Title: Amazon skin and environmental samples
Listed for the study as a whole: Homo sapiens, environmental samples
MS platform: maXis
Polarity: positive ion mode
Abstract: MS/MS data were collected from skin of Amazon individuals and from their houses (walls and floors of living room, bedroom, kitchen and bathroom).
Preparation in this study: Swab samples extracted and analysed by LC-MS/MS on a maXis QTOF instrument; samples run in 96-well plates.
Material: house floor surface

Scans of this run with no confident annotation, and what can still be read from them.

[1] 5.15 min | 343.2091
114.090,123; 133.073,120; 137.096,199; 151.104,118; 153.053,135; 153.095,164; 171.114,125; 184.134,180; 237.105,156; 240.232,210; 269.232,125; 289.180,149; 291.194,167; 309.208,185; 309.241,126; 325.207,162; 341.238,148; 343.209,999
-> Best ion formula, uncertain: C16H32NaO6+. This ion alone may not settle the call. Much of the strong signal is not assigned to this ion.

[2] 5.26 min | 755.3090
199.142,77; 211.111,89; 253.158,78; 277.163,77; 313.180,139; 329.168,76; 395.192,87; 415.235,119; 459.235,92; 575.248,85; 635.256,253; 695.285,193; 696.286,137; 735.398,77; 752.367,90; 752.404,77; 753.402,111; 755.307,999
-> Neutral losses: C2H4O2 to 695.285. No confident formula. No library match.

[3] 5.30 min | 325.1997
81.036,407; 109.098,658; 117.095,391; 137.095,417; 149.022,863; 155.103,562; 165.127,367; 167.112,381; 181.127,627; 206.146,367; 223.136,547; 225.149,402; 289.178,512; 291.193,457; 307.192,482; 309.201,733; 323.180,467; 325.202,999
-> Best ion formula, uncertain: C18H29O5+. This scan alone may not settle the call. Much of the strong signal is not assigned to this ion.

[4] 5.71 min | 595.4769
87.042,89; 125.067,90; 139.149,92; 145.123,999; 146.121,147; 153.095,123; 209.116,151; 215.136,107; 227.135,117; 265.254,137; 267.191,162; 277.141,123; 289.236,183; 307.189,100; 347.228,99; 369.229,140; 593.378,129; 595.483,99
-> Low-mass fragments fit 145.123 C8H17O2+, 139.149 C10H19+. No confident formula. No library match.

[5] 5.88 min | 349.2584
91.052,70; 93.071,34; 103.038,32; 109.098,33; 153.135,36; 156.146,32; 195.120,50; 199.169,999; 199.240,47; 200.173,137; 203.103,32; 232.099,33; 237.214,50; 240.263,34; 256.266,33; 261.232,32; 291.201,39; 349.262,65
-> C18H37O6+; most likely C18H36O6 as [M+H]+. No structure assigned. Confidence 0.80.
Assigned peaks: 349.262 C18H37O6+ (precursor); 199.169 C12H23O2+
Candidates for C18H36O6 [M+H]+, with the chance of each: 2-[2-[2-(2-hydroxyethoxy)ethoxy]ethoxy]ethyl decanoate, CCCCCCCCCC(=O)OCCOCCOCCOCCO: 29%; 12-[2-[2-(2-hydroxyethoxy)ethoxy]ethoxy]dodecanoic acid, O=C(O)CCCCCCCCCCCOCCOCCOCCO: 21%; CCCCCCCCC(C=O)C(CO)OCCOCCOCCO: 5%; something else: 45%

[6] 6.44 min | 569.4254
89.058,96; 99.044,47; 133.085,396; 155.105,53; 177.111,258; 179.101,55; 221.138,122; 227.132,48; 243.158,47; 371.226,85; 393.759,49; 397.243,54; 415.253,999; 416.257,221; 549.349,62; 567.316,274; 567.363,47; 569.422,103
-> Best ion formula, uncertain: C29H61O10+. Confidence 0.57.
Assigned peaks: 569.422 C29H61O10+ (precursor); 415.253 C18H39O10+; 397.243 C18H37O9+; 371.226 C16H35O9+; 243.158 C13H23O4+; 221.138 C10H21O5+; 177.111 C8H17O4+; 133.085 C6H13O3+; 99.044 C5H7O2+

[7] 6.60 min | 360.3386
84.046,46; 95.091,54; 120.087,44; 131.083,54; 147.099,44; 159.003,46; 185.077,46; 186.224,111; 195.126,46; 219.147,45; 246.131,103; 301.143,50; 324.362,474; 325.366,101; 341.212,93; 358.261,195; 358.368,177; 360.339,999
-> Neutral losses: HCl to 324.362. No confident formula. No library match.

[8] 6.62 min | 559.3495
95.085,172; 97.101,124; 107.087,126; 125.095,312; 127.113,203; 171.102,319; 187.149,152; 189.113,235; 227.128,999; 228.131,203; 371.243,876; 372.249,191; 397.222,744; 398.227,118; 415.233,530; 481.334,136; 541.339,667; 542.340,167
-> Best ion formula, uncertain: C29H51O10+.
Assigned peaks: 541.339 C29H49O9+ (loss of H2O); 415.233 C21H35O8+; 397.222 C21H33O7+; 371.243 C20H35O6+; 227.128 C12H19O4+; 189.113 C9H17O4+; 187.149 C14H19+; 171.102 C9H15O3+; 127.113 C8H15O+; 107.087 C8H11+; 97.101 C7H13+; 95.085 C7H11+
